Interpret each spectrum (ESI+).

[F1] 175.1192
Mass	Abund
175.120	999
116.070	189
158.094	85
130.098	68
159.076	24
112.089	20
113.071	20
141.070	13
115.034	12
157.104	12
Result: [M+H]+ of C6H14N4O2; a weak lead is Arginine, NC(N)=NCCCC(N)C(=O)O or something close to it. This scan alone may not settle the call. (p = 0.53). Retention time: 0.3 min.
Peak formulas, by exact mass: m/z 113.071 C5H9N2O+ loss of CH6N2O; m/z 116.070 C5H10NO2+ loss of CH5N3; m/z 130.098 C5H12N3O+ loss of CH3NO; m/z 175.120 C6H15N4O2+ precursor
Ranked candidates for C6H14N4O2 [M+H]+: Arginine, NC(N)=NCCCC(N)C(=O)O: 31%; 3-amino-5-(diaminomethylideneamino)pentanoic acid, N=C(N)NCCC(N)CC(=O)O: 4%; none of these: 65%

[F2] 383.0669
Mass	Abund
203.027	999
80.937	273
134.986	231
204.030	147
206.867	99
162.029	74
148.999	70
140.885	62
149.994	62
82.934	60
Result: Likely inorganic or metal-containing ion. (p = 0.80). Retention time: 0.3 min.

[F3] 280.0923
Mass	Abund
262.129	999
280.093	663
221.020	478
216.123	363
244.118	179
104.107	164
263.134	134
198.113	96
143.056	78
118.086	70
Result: Best ion formula, uncertain: C8H20NNaO6P+. Much of the strong signal is not assigned to this ion. Retention time: 0.3 min.

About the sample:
Sample origin: Homo sapiens
Instrument: maXis 4G
Preparation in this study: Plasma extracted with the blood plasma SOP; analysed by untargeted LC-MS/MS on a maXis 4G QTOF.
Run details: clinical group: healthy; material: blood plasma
Title: Nobel twin study blood plasma
Tags: blood, serum, twins, NAFLD, Cirrhosis
